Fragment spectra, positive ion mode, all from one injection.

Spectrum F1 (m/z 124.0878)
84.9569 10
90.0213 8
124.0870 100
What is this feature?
Ion formula probably C6H10N3+. A better scan would help confirm this. RT = 538 s

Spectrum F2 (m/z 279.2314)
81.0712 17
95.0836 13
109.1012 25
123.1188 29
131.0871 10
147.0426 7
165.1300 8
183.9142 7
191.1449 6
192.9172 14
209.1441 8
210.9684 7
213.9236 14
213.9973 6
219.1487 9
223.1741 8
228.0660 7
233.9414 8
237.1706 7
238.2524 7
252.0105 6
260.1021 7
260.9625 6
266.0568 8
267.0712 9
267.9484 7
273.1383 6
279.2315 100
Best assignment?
Ion formula probably C18H31O2+. RT = 539 s

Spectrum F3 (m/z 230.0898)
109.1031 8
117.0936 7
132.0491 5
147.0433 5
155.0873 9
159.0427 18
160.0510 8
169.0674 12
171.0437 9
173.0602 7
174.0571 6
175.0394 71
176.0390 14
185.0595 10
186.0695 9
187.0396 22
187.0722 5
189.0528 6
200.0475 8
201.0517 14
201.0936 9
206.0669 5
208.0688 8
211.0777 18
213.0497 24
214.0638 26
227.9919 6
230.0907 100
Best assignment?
C14H13O3+; most likely C14H12O3 as [M+H]+. No structure assigned. What was isolated is the M+1 isotope of that ion. RT = 540 s

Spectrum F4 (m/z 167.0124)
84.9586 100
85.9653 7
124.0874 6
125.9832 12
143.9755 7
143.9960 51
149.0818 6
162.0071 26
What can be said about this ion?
Likely inorganic or metal-containing ion. RT = 543 s

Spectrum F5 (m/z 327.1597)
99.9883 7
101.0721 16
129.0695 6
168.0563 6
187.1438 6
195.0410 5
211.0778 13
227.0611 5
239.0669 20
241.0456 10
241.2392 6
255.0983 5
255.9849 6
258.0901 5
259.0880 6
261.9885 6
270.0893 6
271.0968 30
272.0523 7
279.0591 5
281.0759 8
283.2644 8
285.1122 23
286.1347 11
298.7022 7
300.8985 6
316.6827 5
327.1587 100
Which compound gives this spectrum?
Ion formula probably C20H23O4+. RT = 547 s

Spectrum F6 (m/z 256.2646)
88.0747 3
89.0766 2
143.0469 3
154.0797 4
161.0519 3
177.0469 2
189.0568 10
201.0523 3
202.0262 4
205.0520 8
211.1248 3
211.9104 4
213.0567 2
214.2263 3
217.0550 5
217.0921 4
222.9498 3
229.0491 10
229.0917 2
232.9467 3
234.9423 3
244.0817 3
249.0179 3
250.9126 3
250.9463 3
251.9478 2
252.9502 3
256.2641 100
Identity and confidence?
Ion formula probably C16H34NO+. A better scan would help confirm this. RT = 548 s

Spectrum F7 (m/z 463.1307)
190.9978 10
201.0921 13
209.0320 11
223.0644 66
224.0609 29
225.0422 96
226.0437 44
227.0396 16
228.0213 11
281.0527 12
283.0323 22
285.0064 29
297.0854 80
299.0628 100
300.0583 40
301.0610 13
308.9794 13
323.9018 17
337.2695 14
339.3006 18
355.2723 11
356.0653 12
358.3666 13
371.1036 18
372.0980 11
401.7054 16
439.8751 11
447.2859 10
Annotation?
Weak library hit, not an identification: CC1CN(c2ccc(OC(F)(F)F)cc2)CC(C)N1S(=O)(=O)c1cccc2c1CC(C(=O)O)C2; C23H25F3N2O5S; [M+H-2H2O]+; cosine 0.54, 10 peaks. RT = 548 s

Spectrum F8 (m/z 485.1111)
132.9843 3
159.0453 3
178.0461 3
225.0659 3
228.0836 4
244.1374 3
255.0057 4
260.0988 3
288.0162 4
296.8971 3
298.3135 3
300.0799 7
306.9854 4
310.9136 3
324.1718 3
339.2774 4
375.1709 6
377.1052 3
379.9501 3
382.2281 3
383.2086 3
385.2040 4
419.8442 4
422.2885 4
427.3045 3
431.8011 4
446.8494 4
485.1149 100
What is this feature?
Composition C23H21F3N2NaO3S+; not identified further. This ion alone may not settle the call. RT = 549 s

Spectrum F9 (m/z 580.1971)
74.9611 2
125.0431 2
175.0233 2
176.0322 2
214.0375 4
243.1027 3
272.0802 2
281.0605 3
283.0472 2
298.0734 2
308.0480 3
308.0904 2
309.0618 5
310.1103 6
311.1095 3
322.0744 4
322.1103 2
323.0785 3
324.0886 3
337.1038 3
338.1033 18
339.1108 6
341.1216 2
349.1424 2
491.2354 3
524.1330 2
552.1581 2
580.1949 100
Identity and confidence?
Mass differences fit C4H8 to 524.1330. Ranked ion formulas (unconfirmed): C22H34N3O15+ (92% of fragment height). RT = 549 s

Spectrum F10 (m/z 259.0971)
135.0521 1
159.0065 2
161.0583 2 C10H9O2+ (loss of C5H6O2)
162.0249 2
175.9778 2
177.0511 2
189.0574 4
201.0561 4 C12H9O3+ (loss of C3H6O)
203.0352 2 C11H7O4+ (loss of C4H8)
205.0526 7
216.8998 1
217.0517 8
217.0877 6 C13H13O3+ (loss of C2H2O)
219.0694 2
226.0633 2
227.0708 4 C14H11O3+ (loss of CH4O)
228.0760 2
229.0484 18 C13H9O4+ (loss of C2H6)
230.0569 1
231.0668 2 C13H11O4+ (loss of C2H4)
234.9353 2
243.0670 2 C14H11O4+ (loss of CH4)
244.0727 3
248.9428 2
252.9524 2
257.1983 1
257.2638 4
259.0974 100 precursor
Identity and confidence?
C15H15O4+; most likely C15H14O4 as [M+H]+. No structure assigned. RT = 550 s.
Ranked candidates for C15H14O4 [M+H]+: Xanthoxyletin, COc1c2c(cc3oc(=O)ccc13)OC(C)(C)C=C2 (0.24); 5-Methoxyseselin, COc1cc2c(c3oc(=O)ccc13)C=CC(C)(C)O2 (0.07); other (0.69)

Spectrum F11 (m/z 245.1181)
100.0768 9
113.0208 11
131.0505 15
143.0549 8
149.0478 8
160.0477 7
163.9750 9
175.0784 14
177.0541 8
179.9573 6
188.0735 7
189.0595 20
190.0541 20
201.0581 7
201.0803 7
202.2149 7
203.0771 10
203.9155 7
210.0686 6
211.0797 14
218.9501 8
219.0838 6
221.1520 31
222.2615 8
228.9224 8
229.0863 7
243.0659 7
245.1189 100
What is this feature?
Composition C15H17O3+; not identified further. A better scan would help confirm this. Much of the strong signal is not assigned to this ion. RT = 554 s

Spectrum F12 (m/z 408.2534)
111.1112 4
121.0267 23
122.0370 6
147.0734 5
152.0693 12 C8H10NO2+
180.0648 8 C9H10NO3+
180.9826 5
187.0763 45 C12H11O2+
188.0806 8
203.1792 5 C15H23+
228.0727 5
235.0868 5
246.1134 32 C14H16NO3+
247.1102 6 C18H15O+
277.0357 5
283.0550 4
299.9091 4
312.8926 5
336.8672 5
346.8372 4
369.3657 5
373.8702 4
378.8421 4
386.1122 5
387.1460 5
394.1334 5
406.2570 5
408.2549 100 precursor
What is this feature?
Ion formula probably C26H34NO3+. A better scan would help confirm this. RT = 554 s

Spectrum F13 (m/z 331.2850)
75.0436 7 C3H7O2+
81.0674 13
83.0848 13 C6H11+
85.1015 15 C6H13+
95.0858 18 C7H11+
123.1192 5
127.1458 5
137.8674 8
141.1654 8
149.0119 4
149.0581 4
174.9884 7
177.0412 4
188.1180 5
213.0585 10
221.1928 6
230.1276 5
239.1929 4
239.2363 86 C16H31O+ (loss of C3H8O3)
240.2436 6
257.2520 5
266.0913 4
285.0349 4
308.9077 5
313.1057 5
313.2741 100 C19H37O3+ (loss of H2O)
314.2732 4
329.1670 6
What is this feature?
A weak lead: MG 16:0, C19H38O4, [M+H]+. RT = 562 s

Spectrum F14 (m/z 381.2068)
243.1082 3
257.0808 12 C15H13O4+
271.0973 12 C16H15O4+
313.1438 100 C19H21O4+ (loss of C5H8)
314.1487 21
315.1477 3
381.2058 10 precursor
What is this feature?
C24H29O4+; most likely C24H28O4 as [M+H]+. No structure assigned. Class: Coumarins and derivatives. RT = 564 s.
Ranked candidates for C24H28O4 [M+H]+: Ponfolin, C=CC(C)(C)Oc1c2c(c(C(C)(C)C=C)c3oc(=O)ccc13)OC(C)(C)C=C2 (0.48); Clausarin, C=CC(C)(C)c1cc2c(O)c3c(c(C(C)(C)C=C)c2oc1=O)OC(C)(C)C=C3 (0.06); other (0.46)

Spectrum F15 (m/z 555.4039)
119.0877 16
131.0860 15 C10H11+
133.1040 12
135.1144 15
149.0982 9
157.1031 9
168.0955 9
173.0963 15 C12H13O+
175.1122 8 C12H15O+
177.1642 10 C13H21+
213.1624 8 C16H21+
215.1392 8
252.1403 8
310.1102 9
363.2665 19 C26H35O+
364.2689 14
381.2795 23 C26H37O2+
415.3235 16 C27H43O3+
435.3309 21
453.3421 12
455.3484 9 C30H47O3+
465.3361 25 C31H45O3+ (loss of C4H10O2)
483.3512 63 C31H47O4+ (loss of C4H8O)
484.3441 24
511.9214 8
537.3895 28 C35H53O4+ (loss of H2O)
538.3868 11
555.4066 100 precursor
Best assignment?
Ion formula probably C35H55O5+. RT = 566 s

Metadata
Sample origin: Citrus sinensis
Instrument: maXis 4G
Preparation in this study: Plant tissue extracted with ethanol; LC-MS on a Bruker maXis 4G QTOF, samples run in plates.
Genotype: rootstock: Sour Orange
Material: Roots
Hlb disease rating: 4.5
Health: Sick
Strain: Parson Brown
Data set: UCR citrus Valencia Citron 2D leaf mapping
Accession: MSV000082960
